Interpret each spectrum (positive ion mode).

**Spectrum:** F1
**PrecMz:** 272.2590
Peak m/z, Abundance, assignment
159.027, 9, 
253.206, 5, 
254.248, 100, C16H32NO+ loss of H2O
255.249, 23, 
272.259, 63, C16H34NO2+ (precursor)
END
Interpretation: Likely formula C16H33NO2 ([M+H]+, ion C16H34NO2+). Confidence 0.73. Retention 224 s.
Ranked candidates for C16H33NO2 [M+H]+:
  3-dehydrohexadecasphinganine, CCCCCCCCCCCCCC(=O)C(N)CO (0.37)
  none of these (0.63)

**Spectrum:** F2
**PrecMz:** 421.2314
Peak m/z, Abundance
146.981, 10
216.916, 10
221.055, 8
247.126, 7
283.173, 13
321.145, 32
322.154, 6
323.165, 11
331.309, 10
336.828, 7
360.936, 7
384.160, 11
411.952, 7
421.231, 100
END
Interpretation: [M+Na]+ of C18H39O7P, probably Tri(butoxyethyl)phosphate, CCCCOCCOP(=O)(OCCOCCCC)OCCOCCCC. Retention 275 s.

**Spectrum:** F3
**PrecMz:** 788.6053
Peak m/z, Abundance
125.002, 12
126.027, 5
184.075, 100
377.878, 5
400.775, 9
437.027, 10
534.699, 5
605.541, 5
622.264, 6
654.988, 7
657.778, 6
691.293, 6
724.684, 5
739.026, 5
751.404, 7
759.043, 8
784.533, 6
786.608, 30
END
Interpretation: Tentative composition C44H85NO8P+. Likely class: Glycerophospholipids. What was isolated is the M+2 isotope of that ion. Confidence 0.87. Retention 291 s.

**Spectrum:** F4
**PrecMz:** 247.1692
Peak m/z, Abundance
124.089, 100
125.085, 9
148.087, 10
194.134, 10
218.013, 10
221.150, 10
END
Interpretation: Tentative composition C12H19N6+. A better scan would help confirm this. Much of the strong signal is not assigned to this ion. Retention 298 s.

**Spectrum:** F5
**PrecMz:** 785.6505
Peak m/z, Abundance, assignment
184.075, 100, C12H10NO+
185.080, 6, 
186.078, 10, 
354.843, 8, 
367.257, 9, 
380.765, 7, 
456.991, 7, 
490.730, 6, 
506.244, 11, 
562.814, 6, 
578.860, 6, 
584.911, 6, 
619.104, 6, 
619.865, 8, 
627.468, 7, C36H68O6P+
652.601, 7, C44H78NO2+
722.577, 9, C43H81NO5P+ loss of C2H9NO
753.946, 11, 
END
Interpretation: Likely the lipid SM 40:2;O2 (C45H89N2O6P, [M+H]+). Confidence 0.75. Retention 299 s.

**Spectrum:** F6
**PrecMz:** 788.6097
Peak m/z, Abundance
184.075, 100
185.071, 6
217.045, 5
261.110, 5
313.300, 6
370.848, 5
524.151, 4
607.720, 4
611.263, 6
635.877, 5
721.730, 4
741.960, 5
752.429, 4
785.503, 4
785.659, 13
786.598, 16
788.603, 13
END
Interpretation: Tentative composition C44H85NO8P+. What was isolated is the M+2 isotope of that ion. Confidence 0.77. Retention 301 s.

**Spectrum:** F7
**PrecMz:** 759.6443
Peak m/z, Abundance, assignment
90.979, 11, 
125.003, 10, 
183.047, 7, 
184.072, 100, C5H15NO4P+
281.697, 7, 
349.873, 7, 
428.960, 9, 
431.280, 7, 
450.787, 9, 
494.093, 7, 
501.693, 8, 
588.848, 12, 
621.996, 7, 
626.018, 10, 
629.602, 7, 
643.572, 9, 
717.096, 9, 
759.634, 29, C43H88N2O6P+ (precursor)
END
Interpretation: Lipid SM 38:1;O2 (C43H87N2O6P, [M+H]+); chains and positions are not fixed. A better scan would help confirm this. Confidence 0.90. Retention 302 s.

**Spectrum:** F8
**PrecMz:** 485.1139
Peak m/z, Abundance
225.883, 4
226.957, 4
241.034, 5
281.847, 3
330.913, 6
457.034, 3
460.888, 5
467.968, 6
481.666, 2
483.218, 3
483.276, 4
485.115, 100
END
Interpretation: Tentative composition C23H21F3N2NaO3S+. This ion alone may not settle the call. Retention 305 s.

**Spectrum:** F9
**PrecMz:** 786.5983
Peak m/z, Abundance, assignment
126.005, 4, 
184.075, 100, C12H10NO+
185.080, 5, 
186.072, 5, 
313.099, 4, 
363.286, 5, C23H39O3+
424.783, 5, 
431.184, 4, 
490.053, 5, 
514.774, 5, 
531.110, 7, 
556.798, 5, 
665.036, 6, 
783.658, 4, 
786.602, 24, C44H85NO8P+ (precursor)
END
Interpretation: Tentative composition C44H85NO8P+. Likely class: Glycerophospholipids. Confidence 0.89. Retention 306 s.

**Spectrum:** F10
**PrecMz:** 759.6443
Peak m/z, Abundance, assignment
125.003, 6, 
136.048, 9, 
184.072, 100, C5H15NO4P+
278.905, 8, 
401.787, 6, 
532.308, 7, 
534.025, 9, 
547.167, 11, 
548.559, 7, 
574.786, 6, 
577.788, 7, 
623.587, 6, 
668.434, 6, 
690.408, 7, 
719.320, 6, 
738.442, 10, 
757.245, 7, 
759.637, 43, C43H88N2O6P+ (precursor)
END
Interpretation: Lipid SM 38:1;O2 (C43H87N2O6P, [M+H]+); chains and positions are not fixed. A better scan would help confirm this. Confidence 0.92. Retention 306 s.

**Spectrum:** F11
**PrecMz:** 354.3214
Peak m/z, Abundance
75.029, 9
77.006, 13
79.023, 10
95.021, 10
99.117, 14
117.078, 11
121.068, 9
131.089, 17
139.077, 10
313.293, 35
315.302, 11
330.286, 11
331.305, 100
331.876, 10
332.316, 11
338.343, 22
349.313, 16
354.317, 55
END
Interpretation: Small ions: 99.117 C7H15+. No formula scored well. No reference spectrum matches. Retention 308 s.

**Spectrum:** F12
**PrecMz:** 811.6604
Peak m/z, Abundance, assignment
117.043, 10, C7H5N2+
146.981, 9, 
184.075, 100, C12H10NO+
185.079, 18, 
325.753, 8, 
353.261, 13, 
398.818, 8, 
533.680, 8, 
550.540, 6, 
588.056, 7, 
611.740, 8, 
623.721, 8, 
644.515, 6, 
728.475, 8, 
781.561, 11, 
808.581, 14, 
808.655, 10, 
809.607, 7, 
END
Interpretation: Likely the lipid SM 42:3;O2 (C47H91N2O6P, [M+H]+). A better scan would help confirm this. Confidence 0.89. Retention 311 s.

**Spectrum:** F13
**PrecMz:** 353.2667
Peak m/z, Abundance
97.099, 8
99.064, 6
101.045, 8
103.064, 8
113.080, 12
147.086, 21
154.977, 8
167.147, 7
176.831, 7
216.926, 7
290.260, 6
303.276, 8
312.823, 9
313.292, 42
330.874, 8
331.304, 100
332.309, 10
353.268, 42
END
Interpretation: Tentative composition C19H38NaO4+. This ion alone may not settle the call. Much of the strong signal is not assigned to this ion. Retention 311 s.

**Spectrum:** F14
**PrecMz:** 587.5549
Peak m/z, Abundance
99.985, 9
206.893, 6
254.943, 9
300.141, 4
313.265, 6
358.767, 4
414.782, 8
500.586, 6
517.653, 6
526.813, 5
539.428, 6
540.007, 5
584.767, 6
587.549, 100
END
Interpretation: Tentative composition C36H72N2NaO2+. This ion alone may not settle the call. Retention 314 s.

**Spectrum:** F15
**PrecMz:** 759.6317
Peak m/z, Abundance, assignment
184.075, 100, C12H10NO+
218.999, 7, 
304.073, 5, 
334.831, 6, 
360.768, 5, 
385.792, 5, 
399.753, 6, 
410.255, 8, 
479.014, 4, 
759.636, 21, C43H88N2O6P+ (precursor)
END
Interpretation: Likely the lipid SM 38:1;O2 (C43H87N2O6P, [M+H]+). Confidence 0.75. Retention 315 s.

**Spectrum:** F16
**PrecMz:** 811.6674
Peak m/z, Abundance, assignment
147.064, 5, 
183.998, 5, C3H7NO6P+
184.073, 100, 
224.876, 5, 
300.003, 4, 
306.875, 4, 
326.898, 5, 
515.741, 5, 
627.539, 4, 
650.795, 5, 
652.534, 5, 
709.915, 6, 
751.545, 5, 
756.404, 5, 
808.628, 7, 
811.670, 18, C47H92N2O6P+ (precursor)
END
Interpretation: Likely formula C47H91N2O6P ([M+H]+, ion C47H92N2O6P+). Likely class: Sphingolipids. Confidence 0.75. Retention 315 s.

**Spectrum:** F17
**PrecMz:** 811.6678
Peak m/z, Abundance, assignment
146.985, 8, 
184.074, 100, 
185.079, 9, 
341.301, 6, C21H41O3+
342.316, 7, C24H40N+
347.261, 6, 
465.046, 6, 
466.976, 6, 
670.615, 12, 
737.425, 6, 
751.532, 6, 
768.238, 7, 
777.742, 6, 
808.414, 8, 
808.622, 20, 
809.584, 10, 
809.699, 6, 
811.665, 21, C47H92N2O6P+ (precursor)
END
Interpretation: Likely formula C47H91N2O6P ([M+H]+, ion C47H92N2O6P+). Likely class: Sphingolipids. Confidence 0.81. Retention 316 s.

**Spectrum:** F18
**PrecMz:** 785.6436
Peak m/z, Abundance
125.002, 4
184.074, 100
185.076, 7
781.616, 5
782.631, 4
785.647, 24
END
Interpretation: A weak lead: SM 40:2;O2, C45H89N2O6P, [M+H]+. A better scan would help confirm this. Confidence 0.61. Retention 318 s.

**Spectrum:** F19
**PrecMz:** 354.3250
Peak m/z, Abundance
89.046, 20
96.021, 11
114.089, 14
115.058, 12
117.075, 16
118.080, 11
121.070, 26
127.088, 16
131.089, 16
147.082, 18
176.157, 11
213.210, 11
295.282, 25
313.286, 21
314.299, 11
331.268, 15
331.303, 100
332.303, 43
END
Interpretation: Small ions: 127.088 C6H11N2O+. No formula scored well. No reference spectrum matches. Retention 319 s.

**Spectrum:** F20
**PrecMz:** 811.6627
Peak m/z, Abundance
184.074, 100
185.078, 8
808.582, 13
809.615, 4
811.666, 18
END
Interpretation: Likely formula C47H91N2O6P ([M+H]+, ion C47H92N2O6P+). Confidence 0.79. Retention 320 s.

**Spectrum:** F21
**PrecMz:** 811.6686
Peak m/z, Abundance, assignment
141.131, 4, 
184.075, 100, C12H10NO+
185.078, 20, 
229.185, 5, 
507.696, 5, 
572.042, 4, 
748.555, 6, 
808.593, 12, 
808.646, 5, 
811.657, 12, C47H92N2O6P+ (precursor)
END
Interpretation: Likely formula C47H91N2O6P ([M+H]+, ion C47H92N2O6P+). Likely class: Sphingolipids. Confidence 0.75. Retention 321 s.

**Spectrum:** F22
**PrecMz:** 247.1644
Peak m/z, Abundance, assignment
124.086, 100, C6H10N3+
124.133, 5, 
125.086, 9, 
129.948, 9, 
139.985, 9, 
186.889, 6, 
190.098, 10, 
194.141, 13, C9H16N5+ loss of C3H3N
221.146, 10, 
END
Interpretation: Tentative composition C12H19N6+. Confidence 0.84. Retention 323 s.

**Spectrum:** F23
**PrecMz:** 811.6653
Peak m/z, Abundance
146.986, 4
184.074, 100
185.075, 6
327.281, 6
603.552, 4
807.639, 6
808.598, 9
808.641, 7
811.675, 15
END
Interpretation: Likely the lipid SM 42:3;O2 (C47H91N2O6P, [M+H]+). Confidence 0.75. Retention 324 s.

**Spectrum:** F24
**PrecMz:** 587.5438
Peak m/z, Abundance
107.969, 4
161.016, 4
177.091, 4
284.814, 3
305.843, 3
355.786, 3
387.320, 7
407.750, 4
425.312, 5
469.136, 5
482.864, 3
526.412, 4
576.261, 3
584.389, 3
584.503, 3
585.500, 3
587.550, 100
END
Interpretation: Ion formula C36H72N2NaO2+; adduct and structure open. This ion alone may not settle the call. Retention 324 s.

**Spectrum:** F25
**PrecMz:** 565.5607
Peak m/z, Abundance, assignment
80.950, 12, 
194.998, 10, 
275.154, 12, 
282.279, 81, C18H36NO+
283.284, 15, 
299.295, 20, C19H39O2+
309.318, 11, 
310.312, 87, C20H40NO+
312.328, 21, C20H42NO+
327.337, 37, C20H43N2O+
328.341, 9, 
339.249, 13, 
353.124, 9, 
403.734, 10, 
448.205, 9, 
497.383, 11, 
547.547, 11, 
565.566, 100, C36H73N2O2+ (precursor)
END
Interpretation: [M+H]+ of C36H72N2O2; a weak lead is N-[2-(hexadecanoylamino)ethyl]octadecanamide, CCCCCCCCCCCCCCCCCC(=O)NCCNC(=O)CCCCCCCCCCCCCCC or something close to it. A better scan would help confirm this. Confidence 0.69. Retention 332 s.
Ranked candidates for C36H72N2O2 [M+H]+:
  N-[2-(hexadecanoylamino)ethyl]octadecanamide, CCCCCCCCCCCCCCCCCC(=O)NCCNC(=O)CCCCCCCCCCCCCCC (0.69)
  none of these (0.31)

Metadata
Organism: Homo sapiens
Acquired on: maXis
Dataset: DrugMetabolism
